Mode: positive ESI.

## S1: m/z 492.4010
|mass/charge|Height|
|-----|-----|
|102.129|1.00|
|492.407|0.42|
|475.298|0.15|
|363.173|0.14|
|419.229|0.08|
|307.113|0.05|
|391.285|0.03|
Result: Formula candidates: C30H54NO4+ (40% of fragment height). Fragments with one fitting formula: 102.129 C6H16N+. Observed at 440 s.

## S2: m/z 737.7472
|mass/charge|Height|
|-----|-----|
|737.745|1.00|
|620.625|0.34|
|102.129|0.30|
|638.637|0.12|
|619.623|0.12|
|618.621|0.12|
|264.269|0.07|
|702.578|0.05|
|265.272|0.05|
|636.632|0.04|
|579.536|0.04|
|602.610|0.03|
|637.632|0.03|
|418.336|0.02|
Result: Formula candidates: C47H97N2O3+ (58% of fragment height). Fragments with one fitting formula: 102.129 C6H16N+. Observed at 517 s.

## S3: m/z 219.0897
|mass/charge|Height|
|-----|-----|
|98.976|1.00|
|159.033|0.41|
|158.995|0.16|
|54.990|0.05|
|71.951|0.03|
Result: Likely metal adduct ion. Observed at 465 s.

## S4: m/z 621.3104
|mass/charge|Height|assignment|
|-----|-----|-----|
|621.312|1.00|C33H51O7P2+ precursor|
|565.248|0.17|C29H43O7P2+ (loss of C4H8)|
|509.186|0.12|C25H35O7P2+|
|453.123|0.02|C21H27O7P2+|
|535.237|0.02|C28H41O6P2+ (loss of C5H10O)|
|377.090|0.02|C15H23O7P2+|
|223.052|0.01|C11H12O3P+|
|335.177|0.01||
|591.302|0.01|C32H49O6P2+ (loss of CH2O)|
|321.028|0.01|C11H15O7P2+|
|479.174|0.01|C24H33O6P2+|
|279.116|0.01||
|271.205|0.01|C19H27O+|
|117.011|0.01||
Result: Ion formula probably C33H51O7P2+. Observed at 296 s.
Chance of each structure for C33H50O7P2 [M+H]+: 39% CC(C)(C)c1ccc(OP2OCC3(CO2)COP(=O)(Oc2ccc(C(C)(C)C)cc2C(C)(C)C)OC3)c(C(C)(C)C)c1; 61% not listed

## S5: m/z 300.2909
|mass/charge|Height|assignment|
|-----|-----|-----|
|283.266|1.00|C18H35O2+ (loss of NH3)|
|283.179|0.47||
|300.292|0.43|C18H38NO2+ precursor|
|265.252|0.42|C18H33O+ (loss of H2O + NH3)|
|247.244|0.18|C18H31+ (loss of 2 H2O + NH3)|
|88.115|0.11||
|186.999|0.10||
|149.130|0.09||
|135.118|0.08|C10H15+|
|102.127|0.07||
|133.087|0.06||
|191.181|0.06||
|265.219|0.06||
|180.979|0.06||
Result: A weak lead: FA 18:1, C18H34O2, [M+NH4]+. Observed at 201 s.

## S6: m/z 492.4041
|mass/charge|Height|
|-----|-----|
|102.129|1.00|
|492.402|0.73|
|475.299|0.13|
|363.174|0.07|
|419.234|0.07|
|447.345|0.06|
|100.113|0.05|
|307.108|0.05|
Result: Formula candidates: C30H54NO4+ (46% of fragment height). Top candidate: [M+H]+ of C30H53NO4. If C30H54NO4+: peaks explained: 447.345 C28H47O4+, 102.129 C6H16N+, 100.113 C6H14N+. Observed at 333 s.

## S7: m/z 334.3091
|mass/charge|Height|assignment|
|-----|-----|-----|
|334.310|1.00|C22H40NO+ precursor|
|317.284|0.67|C22H37O+ (loss of NH3)|
|95.088|0.11||
|299.206|0.10||
|81.073|0.09||
|121.104|0.09||
|149.129|0.08||
|107.083|0.08||
|226.222|0.07||
|135.116|0.07|C10H15+|
|67.057|0.07||
|261.221|0.06|C18H29O+ (loss of C4H11N)|
|235.133|0.06||
|317.213|0.05||
Result: Ion formula probably C22H40NO+. Observed at 190 s.

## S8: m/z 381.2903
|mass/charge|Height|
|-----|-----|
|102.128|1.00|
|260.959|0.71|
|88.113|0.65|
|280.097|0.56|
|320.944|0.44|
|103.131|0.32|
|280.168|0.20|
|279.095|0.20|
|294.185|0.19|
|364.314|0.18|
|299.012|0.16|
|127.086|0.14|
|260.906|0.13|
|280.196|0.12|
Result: Fragments with one fitting formula: 102.128 C6H16N+, 88.113 C5H14N+. Observed at 804 s.

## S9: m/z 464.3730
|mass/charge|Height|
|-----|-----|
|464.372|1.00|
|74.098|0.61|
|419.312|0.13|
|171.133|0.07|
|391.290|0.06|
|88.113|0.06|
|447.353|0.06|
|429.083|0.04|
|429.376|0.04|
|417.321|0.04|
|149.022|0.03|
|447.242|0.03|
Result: Ion formula probably C28H50NO4+. This ion alone may not settle the call. Observed at 315 s.

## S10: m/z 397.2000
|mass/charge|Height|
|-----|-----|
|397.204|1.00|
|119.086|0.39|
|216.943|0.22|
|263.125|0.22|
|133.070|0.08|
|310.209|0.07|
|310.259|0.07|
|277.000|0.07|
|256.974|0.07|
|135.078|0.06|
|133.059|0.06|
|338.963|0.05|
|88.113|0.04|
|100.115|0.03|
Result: Ion formula probably C24H29O5+. A better scan would help confirm this. Observed at 172 s.

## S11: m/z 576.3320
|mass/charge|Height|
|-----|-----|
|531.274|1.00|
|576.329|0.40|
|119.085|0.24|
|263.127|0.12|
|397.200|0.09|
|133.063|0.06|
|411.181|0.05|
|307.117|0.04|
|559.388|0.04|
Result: Formula candidates: C35H46NO6+ (87% of fragment height). Precursor loses C2H7N to 531.274. Observed at 184 s.

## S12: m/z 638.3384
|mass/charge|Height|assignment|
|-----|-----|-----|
|621.308|1.00|C33H51O7P2+ (loss of NH3)|
|565.245|0.44|C29H43O7P2+ (loss of C4H11N)|
|509.183|0.31|C25H35O7P2+|
|335.176|0.16||
|453.121|0.13|C21H27O7P2+|
|271.205|0.11|C19H27O+|
|279.114|0.10||
|638.335|0.09|C33H54NO7P2+ precursor|
|223.051|0.07||
|622.752|0.06||
|623.132|0.05||
|215.143|0.05|C15H19O+|
|622.356|0.05||
|622.948|0.05||
Result: Ion formula probably C33H54NO7P2+. Observed at 283 s.
Chance of each structure for C33H50O7P2 [M+NH4]+: 39% CC(C)(C)c1ccc(OP2OCC3(CO2)COP(=O)(Oc2ccc(C(C)(C)C)cc2C(C)(C)C)OC3)c(C(C)(C)C)c1; 61% not listed

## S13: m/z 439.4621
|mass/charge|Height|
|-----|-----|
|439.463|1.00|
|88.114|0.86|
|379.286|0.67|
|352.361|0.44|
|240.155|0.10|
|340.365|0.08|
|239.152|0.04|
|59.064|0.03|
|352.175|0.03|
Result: Ion formula probably C28H59N2O+. A better scan would help confirm this. Observed at 308 s.

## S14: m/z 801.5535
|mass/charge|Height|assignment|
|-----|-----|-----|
|219.174|1.00|C15H23O+|
|801.552|0.88|C48H73N4O6+ precursor|
|784.526|0.23|C48H70N3O6+ (loss of NH3)|
|728.462|0.04||
|203.143|0.03||
Result: [M+NH4]+ of C48H69N3O6; best candidate, uncertain: Irganox 3114, CC(C)(C)c1cc(Cn2c(=O)n(Cc3cc(C(C)(C)C)c(O)c(C(C)(C)C)c3)c(=O)n(Cc3cc(C(C)(C)C)c(O)c(C(C)(C)C)c3)c2=O)cc(C(C)(C)C)c1O. Class: Benzene and substituted derivatives. Observed at 332 s.
Chance of each structure for C48H69N3O6 [M+NH4]+: 65% Irganox 3114, CC(C)(C)c1cc(Cn2c(=O)n(Cc3cc(C(C)(C)C)c(O)c(C(C)(C)C)c3)c(=O)n(Cc3cc(C(C)(C)C)c(O)c(C(C)(C)C)c3)c2=O)cc(C(C)(C)C)c1O; 35% not listed

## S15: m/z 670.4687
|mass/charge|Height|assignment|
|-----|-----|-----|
|653.440|1.00|C40H61O7+ (loss of NH3)|
|670.466|0.56|C40H64NO7+ precursor|
|119.086|0.20|C9H11+|
|533.381|0.09|C32H53O6+|
|413.326|0.05|C24H45O5+|
|519.367|0.05|C31H51O6+|
|385.295|0.04||
Result: C40H64NO7+; most likely C40H60O7 as [M+NH4]+. No structure assigned. Observed at 324 s.
Chance of each structure for C40H60O7 [M+NH4]+: 30% CCCCCCCCCCCCCCCCCC(=O)OCC(O)C1OC(c2ccc(C)cc2)OC2COC(c3ccc(C)cc3)OC21; 3% CCCCCCCCCCCCCCCCCC(=O)OCC(O)C1OC(c2ccc(C)c(C)c2)OC2COC(c3ccccc3)OC21 (in silico); 3% CCCCCCCCCCCCCCCC(=O)OCC(O)C1OC(c2ccc(CC)cc2)OC2COC(c3ccc(CC)cc3)OC21 (in silico); 64% not listed

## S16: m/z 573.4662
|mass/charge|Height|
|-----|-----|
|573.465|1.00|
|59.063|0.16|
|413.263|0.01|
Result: Ion formula probably C35H66KO3+. This ion alone may not settle the call. Observed at 479 s.

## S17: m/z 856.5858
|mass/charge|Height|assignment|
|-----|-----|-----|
|856.582|1.00|C48H84NNaO8P+ precursor|
|797.509|0.17|C45H75NaO8P+ (loss of C3H9N)|
|673.516|0.14||
|651.534|0.01||
|853.847|0.01||
Result: C48H84NNaO8P+; most likely C48H84NO8P as [M+Na]+. No structure assigned. Class: Glycerophospholipids. Observed at 404 s.

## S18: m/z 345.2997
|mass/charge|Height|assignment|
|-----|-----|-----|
|327.292|1.00|C20H39O3+ (loss of H2O)|
|328.082|0.42||
|345.299|0.39|C20H41O4+ precursor|
|253.255|0.25|C17H33O+ (loss of C3H8O3)|
|181.016|0.10||
|271.265|0.10|C17H35O2+ (loss of C3H6O2)|
|328.010|0.08||
|327.204|0.07||
|57.072|0.07||
|109.102|0.06|C8H13+|
|88.114|0.05||
|262.983|0.05||
|85.103|0.05||
|327.233|0.04||
Result: C20H41O4+; most likely C20H40O4 as [M+H]+. No structure assigned. A better scan would help confirm this. Observed at 183 s.

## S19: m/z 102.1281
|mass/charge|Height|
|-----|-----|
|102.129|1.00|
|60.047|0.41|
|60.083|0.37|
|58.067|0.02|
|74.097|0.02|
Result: Ion formula probably C6H16N+. Observed at 315 s.

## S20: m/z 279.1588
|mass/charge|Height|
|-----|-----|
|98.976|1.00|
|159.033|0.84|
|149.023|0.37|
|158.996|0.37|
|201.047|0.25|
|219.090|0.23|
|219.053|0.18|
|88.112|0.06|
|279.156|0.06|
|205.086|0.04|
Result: Probably not a sample metabolite as such: calcium adduct ion, CaC10H27N2O4+. Observed at 301 s.

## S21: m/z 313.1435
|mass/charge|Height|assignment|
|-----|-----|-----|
|149.023|1.00|C8H5O3+|
|91.055|0.75|C7H7+|
|313.143|0.41|C19H21O4+ precursor|
|205.086|0.29|C12H13O3+|
|255.139|0.04||
|127.088|0.04||
|252.975|0.03||
Result: [M+H]+ of C19H20O4; probably Benzyl butyl phthalate, CCCCOC(=O)c1ccccc1C(=O)OCc1ccccc1 or a near isomer. Class: Benzene and substituted derivatives. Observed at 1083 s.
Chance of each structure for C19H20O4 [M+H]+: 45% Benzyl butyl phthalate, CCCCOC(=O)c1ccccc1C(=O)OCc1ccccc1; 55% not listed

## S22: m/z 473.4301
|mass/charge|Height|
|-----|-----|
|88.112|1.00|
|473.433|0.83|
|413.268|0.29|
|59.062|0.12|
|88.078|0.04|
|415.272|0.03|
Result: Formula candidates: C27H57N2O4+ (40% of fragment height). Fragments with one fitting formula: 88.112 C5H14N+. Observed at 181 s.

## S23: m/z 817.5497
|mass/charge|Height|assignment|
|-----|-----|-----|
|817.548|1.00|C48H73N4O7+ precursor|
|688.394|0.58|C40H54N3O7+|
|632.331|0.22|C36H46N3O7+|
|744.456|0.19|C44H62N3O7+ (loss of C4H11N)|
|219.174|0.19||
|576.272|0.10|C32H38N3O7+|
|800.515|0.10||
|470.227|0.07|C25H32N3O6+|
|526.293|0.06||
|163.111|0.06||
|179.107|0.04|C11H15O2+|
|364.189|0.04||
|582.358|0.03||
|346.181|0.02||
Result: Ion formula probably C48H73N4O7+. A better scan would help confirm this. Observed at 306 s.

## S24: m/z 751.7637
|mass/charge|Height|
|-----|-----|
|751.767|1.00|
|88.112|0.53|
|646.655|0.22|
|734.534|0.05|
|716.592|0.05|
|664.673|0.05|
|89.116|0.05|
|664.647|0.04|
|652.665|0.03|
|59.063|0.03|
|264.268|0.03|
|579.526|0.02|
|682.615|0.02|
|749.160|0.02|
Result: Formula candidates: C48H99N2O3+ (46% of fragment height). Fragments with one fitting formula: 88.112 C5H14N+. Observed at 548 s.

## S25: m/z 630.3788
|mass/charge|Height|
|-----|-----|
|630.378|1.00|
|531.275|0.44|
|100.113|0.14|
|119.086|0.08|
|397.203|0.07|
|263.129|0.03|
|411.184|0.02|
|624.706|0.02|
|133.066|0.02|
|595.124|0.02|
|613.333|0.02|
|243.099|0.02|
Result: Fragments with one fitting formula: 119.086 C9H11+, 100.113 C6H14N+. Observed at 184 s.

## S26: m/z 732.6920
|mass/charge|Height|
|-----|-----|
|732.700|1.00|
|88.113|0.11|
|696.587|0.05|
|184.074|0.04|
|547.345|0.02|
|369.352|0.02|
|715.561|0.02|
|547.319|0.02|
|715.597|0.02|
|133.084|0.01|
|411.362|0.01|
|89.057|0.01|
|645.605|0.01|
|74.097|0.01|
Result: Fragments with one fitting formula: 88.113 C5H14N+, 74.097 C4H12N+. Observed at 555 s.

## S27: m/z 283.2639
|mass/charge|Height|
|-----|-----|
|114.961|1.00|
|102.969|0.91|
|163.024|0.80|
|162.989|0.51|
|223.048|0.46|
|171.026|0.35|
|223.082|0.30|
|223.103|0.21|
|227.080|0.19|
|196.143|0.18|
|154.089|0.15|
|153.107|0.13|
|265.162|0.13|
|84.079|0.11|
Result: Ion formula probably C18H35O2+. Much of the strong signal is not assigned to this ion. Observed at 200 s.

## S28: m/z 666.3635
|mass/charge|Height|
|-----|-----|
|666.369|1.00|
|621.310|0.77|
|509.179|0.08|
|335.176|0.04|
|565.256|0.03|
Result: Formula candidates: C30H56N3O11S+ (95% of fragment height). Precursor loses C2H7N to 621.310. Observed at 299 s.

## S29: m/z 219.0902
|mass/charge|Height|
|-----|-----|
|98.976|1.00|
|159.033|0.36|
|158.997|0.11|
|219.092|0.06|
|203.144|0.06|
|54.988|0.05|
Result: Likely metal adduct ion. Observed at 488 s.

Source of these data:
Sample origin: Rattus norvegicus
Material: plasma
Treatment: untrained control
Sex: Male
Method: RP LC-QTOF
Strain: low capacity runner (LCR)
Time: 4 week of age
Study: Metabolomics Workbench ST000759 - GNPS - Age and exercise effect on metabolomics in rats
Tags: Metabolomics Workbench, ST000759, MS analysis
